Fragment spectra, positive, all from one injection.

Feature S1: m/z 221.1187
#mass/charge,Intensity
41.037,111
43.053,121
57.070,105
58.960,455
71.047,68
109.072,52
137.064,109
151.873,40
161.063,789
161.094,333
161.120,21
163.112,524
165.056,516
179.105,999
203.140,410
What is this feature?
Ion formula probably C13H17O3+. RT 457 s.

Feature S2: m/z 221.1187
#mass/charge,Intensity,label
43.017,118,C2H3O+
43.054,237,C3H7+
55.017,212,C3H3O+
57.069,320,C4H9+
83.082,51,
105.069,56,C8H9+
119.049,44,C8H7O+
133.830,25,
137.060,551,C8H9O2+
147.081,95,
161.095,999,C11H13O+
165.052,392,
175.115,80,
179.105,367,C11H15O2+
193.119,20,
203.105,84,C13H15O2+
221.116,193,precursor
Identity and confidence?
C13H17O3+; most likely C13H16O3 as [M+H]+. No structure assigned. RT 452 s.
Chance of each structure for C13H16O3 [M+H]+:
0.29 CC(=O)C=CC12OC1(C)C=CC(=O)C2(C)C
0.05 7-tert-butyl-1-oxaspiro[4.5]deca-6,9-diene-2,8-dione, CC(C)(C)C1=CC2(C=CC1=O)CCC(=O)O2
0.66 something else

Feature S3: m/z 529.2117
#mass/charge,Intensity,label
59.051,194,
59.061,65,
105.033,580,C7H5O+ benzoyl
117.069,220,C9H9+
122.059,409,C7H8NO+ (*NC(=O)c1ccccc1)
238.124,999,
260.102,364,C16H15NNaO+
292.094,242,C18H14NO3+
410.223,144,C29H30O2+•
What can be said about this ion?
Best structure, with high confidence: Asperphenamate, O=C(NC(COC(=O)C(Cc1ccccc1)NC(=O)c1ccccc1)Cc1ccccc1)c1ccccc1 (C32H30N2O4, [M+Na]+). Likely class: Carboxylic acids and derivatives. RT 452 s.
Chance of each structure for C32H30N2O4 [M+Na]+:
0.95 Asperphenamate, O=C(NC(COC(=O)C(Cc1ccccc1)NC(=O)c1ccccc1)Cc1ccccc1)c1ccccc1
0.05 something else

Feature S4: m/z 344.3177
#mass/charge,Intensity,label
41.037,25,
42.033,119,C2H4N+
43.053,374,C3H7+
44.048,365,C2H6N+
45.032,180,
55.054,110,C4H7+
57.068,455,
70.064,999,C4H8N+
71.084,24,
81.069,152,C6H9+
88.075,803,C4H10NO+
88.872,39,
95.083,89,
106.086,236,C4H12NO2+
153.127,70,C10H17O+
What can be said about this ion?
[M+H]+ of C20H41NO3; a weak lead is N,N-bis(2-hydroxyethyl)hexadecanamide, CCCCCCCCCCCCCCCC(=O)N(CCO)CCO or something close to it. Likely class: Fatty Acyls. RT 451 s.
Chance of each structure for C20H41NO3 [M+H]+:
0.60 N,N-bis(2-hydroxyethyl)hexadecanamide, CCCCCCCCCCCCCCCC(=O)N(CCO)CCO
0.40 something else

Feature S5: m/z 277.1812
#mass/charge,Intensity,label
55.016,89,
57.069,603,C4H9+
81.069,87,C6H9+
83.047,40,
133.099,31,
161.095,264,C11H13O+
161.160,36,
163.073,29,
164.114,75,
165.053,190,C9H9O3+
177.129,40,
179.107,367,
221.116,161,C13H17O3+
235.169,999,C15H23O2+
235.200,30,
277.179,317,precursor
What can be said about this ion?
C17H25O3+; most likely C17H24O3 as [M+H]+. No structure assigned. This scan alone may not settle the call. RT 458 s.

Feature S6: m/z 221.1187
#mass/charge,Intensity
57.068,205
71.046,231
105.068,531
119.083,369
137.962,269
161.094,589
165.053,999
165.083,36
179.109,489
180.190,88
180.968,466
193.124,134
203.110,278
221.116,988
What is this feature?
Composition C13H17O3+; not identified further. RT 457 s.

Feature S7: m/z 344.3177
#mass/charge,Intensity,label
70.065,30,C4H8N+
88.075,272,C4H10NO+
106.084,30,
283.263,179,
303.154,13,
304.153,19,
327.007,15,
344.315,999,precursor
What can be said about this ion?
[M+H]+ of C20H41NO3; a weak lead is N,N-bis(2-hydroxyethyl)hexadecanamide, CCCCCCCCCCCCCCCC(=O)N(CCO)CCO or something close to it. This scan alone may not settle the call. RT 450 s.
Chance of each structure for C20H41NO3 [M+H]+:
0.55 N,N-bis(2-hydroxyethyl)hexadecanamide, CCCCCCCCCCCCCCCC(=O)N(CCO)CCO
0.45 something else

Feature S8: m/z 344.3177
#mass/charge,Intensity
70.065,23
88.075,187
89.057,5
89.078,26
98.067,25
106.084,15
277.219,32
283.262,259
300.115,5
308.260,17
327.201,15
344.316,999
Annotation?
Tentative formulas, best first: C20H42NO3+ 0.67. Top candidate: [M+H]+ of C20H41NO3. If C20H42NO3+: main product ions: 283.262 C18H35O2+, 88.075 C4H10NO+, 70.065 C4H8N+. RT 446 s.

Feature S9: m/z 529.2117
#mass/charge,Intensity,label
57.033,336,C3H5O+
69.071,157,
77.038,335,C6H5+
105.033,444,C7H5O+
117.068,377,C9H9+
118.074,260,
122.058,305,
166.084,92,
238.123,999,
292.096,529,C18H14NO3+
313.200,169,
354.217,163,C26H28N+
495.181,361,
Identity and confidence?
Tentatively Asperphenamate, O=C(NC(COC(=O)C(Cc1ccccc1)NC(=O)c1ccccc1)Cc1ccccc1)c1ccccc1 (C32H30N2O4, [M+Na]+). Likely class: Carboxylic acids and derivatives. RT 450 s.
Chance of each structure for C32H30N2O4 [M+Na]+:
0.63 Asperphenamate, O=C(NC(COC(=O)C(Cc1ccccc1)NC(=O)c1ccccc1)Cc1ccccc1)c1ccccc1
0.37 something else

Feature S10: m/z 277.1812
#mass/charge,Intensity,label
41.038,220,C3H5+
43.017,188,C2H3O+
55.017,314,C3H3O+
55.057,21,
56.963,200,
57.069,780,C4H9+
71.047,225,
77.038,61,C6H5+
91.053,418,C7H7+
91.124,31,
93.068,166,C7H9+
105.070,105,C8H9+
109.063,132,C7H9O+
115.055,32,
117.067,120,
131.050,128,
133.100,301,C10H13+
133.175,57,
146.071,276,C10H10O+•
146.180,29,
147.116,31,
159.116,28,
161.095,999,C11H13O+
164.081,42,
179.071,170,
179.108,36,
Identity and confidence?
C17H25O3+; most likely C17H24O3 as [M+H]+. No structure assigned. RT 456 s.

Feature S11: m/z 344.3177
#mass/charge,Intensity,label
44.049,73,C2H6N+
57.069,45,C4H9+
70.064,66,C4H8N+
71.084,26,
88.075,999,C4H10NO+
106.085,295,C4H12NO2+
283.262,596,C18H35O2+
344.316,63,precursor
Annotation?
[M+H]+ of C20H41NO3; a weak lead is N,N-bis(2-hydroxyethyl)hexadecanamide, CCCCCCCCCCCCCCCC(=O)N(CCO)CCO or something close to it. RT 448 s.
Chance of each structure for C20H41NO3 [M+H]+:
0.65 N,N-bis(2-hydroxyethyl)hexadecanamide, CCCCCCCCCCCCCCCC(=O)N(CCO)CCO
0.04 2-(2-hydroxyethylamino)ethyl hexadecanoate, CCCCCCCCCCCCCCCC(=O)OCCNCCO (in silico)
0.31 something else

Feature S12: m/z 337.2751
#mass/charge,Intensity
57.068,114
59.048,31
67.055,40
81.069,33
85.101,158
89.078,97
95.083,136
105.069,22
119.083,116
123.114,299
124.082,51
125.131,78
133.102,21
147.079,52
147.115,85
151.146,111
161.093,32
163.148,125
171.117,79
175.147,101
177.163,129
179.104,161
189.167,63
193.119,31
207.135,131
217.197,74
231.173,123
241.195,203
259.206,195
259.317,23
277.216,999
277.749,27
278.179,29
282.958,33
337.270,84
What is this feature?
Ion formula probably C21H37O3+. RT 444 s.

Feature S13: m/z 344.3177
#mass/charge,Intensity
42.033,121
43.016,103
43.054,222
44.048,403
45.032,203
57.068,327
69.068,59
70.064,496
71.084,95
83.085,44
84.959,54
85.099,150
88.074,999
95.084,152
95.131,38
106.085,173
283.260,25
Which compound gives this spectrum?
Composition C20H42NO3+; not identified further. This scan alone may not settle the call. Much of the strong signal is not assigned to this ion. RT 447 s.

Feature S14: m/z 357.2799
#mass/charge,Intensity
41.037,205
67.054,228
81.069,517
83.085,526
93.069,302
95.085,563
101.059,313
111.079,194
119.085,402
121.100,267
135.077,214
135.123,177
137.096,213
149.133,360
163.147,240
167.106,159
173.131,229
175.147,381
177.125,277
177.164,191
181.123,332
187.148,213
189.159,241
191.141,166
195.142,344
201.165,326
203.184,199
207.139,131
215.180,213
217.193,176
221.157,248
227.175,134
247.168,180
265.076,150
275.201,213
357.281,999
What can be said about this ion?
Low-mass fragments fit 121.100 C9H13+, 119.085 C9H11+, 101.059 C5H9O2+, 95.085 C7H11+, 93.069 C7H9+, 83.085 C6H11+, 81.069 C6H9+, 67.054 C5H7+. RT 451 s.

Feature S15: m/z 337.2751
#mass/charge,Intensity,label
55.053,75,
79.054,48,C6H7+
93.067,180,
107.084,40,C8H11+
109.097,23,
117.068,51,C9H9+
119.083,68,
121.109,27,
123.039,68,
123.083,28,
123.116,176,C9H15+
133.102,55,
135.116,23,
149.133,23,
153.090,102,C9H13O2+
153.127,29,
161.132,64,C12H17+
163.148,102,
167.106,28,
179.104,43,
189.125,26,
193.119,42,
207.139,166,
215.179,63,
216.236,50,
217.195,144,
221.151,111,
231.210,39,
235.168,33,
241.195,155,
259.205,286,
277.215,999,C18H29O2+
277.847,20,
319.262,37,
What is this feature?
C21H37O3+; most likely C21H36O3 as [M+H]+. No structure assigned. RT 442 s.

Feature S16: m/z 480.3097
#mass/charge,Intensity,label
44.048,999,C2H6N+
57.068,135,
67.063,37,
71.084,405,C5H11+
81.068,535,
83.086,417,C6H11+
87.041,103,
120.079,54,C8H10N+
147.043,283,C9H7O2+
198.112,36,
261.324,36,
What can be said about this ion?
Tentatively the lipid PE O-18:1 (C23H46NO7P, [M+H]+). RT 436 s.

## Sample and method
Source: Aspergillus parvulus
MS platform: 6545 Q-TOF LC/MS
Sample metadata: strain: IBT 22039; setting: agar plate screening; medium: malt extract autolysate agar
Study: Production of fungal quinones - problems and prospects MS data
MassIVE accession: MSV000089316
